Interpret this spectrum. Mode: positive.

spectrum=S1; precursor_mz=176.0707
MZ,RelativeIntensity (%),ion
106.992,2,
113.060,2,
125.003,6,
132.026,2,
133.052,2,C8H7NO+•
134.096,4,
141.055,4,
148.076,2,C9H10NO+
148.087,1,
158.060,10,C10H8NO+
158.096,4,
159.066,2,
161.047,17,C9H7NO2+•
176.071,100,C10H10NO2+ (precursor)
Ion formula probably C10H10NO2+. Retention 130 s.

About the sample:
Source given for the study: environmental samples
Mass spectrometer: Q Exactive
Material: aerosol filter extract
Dataset: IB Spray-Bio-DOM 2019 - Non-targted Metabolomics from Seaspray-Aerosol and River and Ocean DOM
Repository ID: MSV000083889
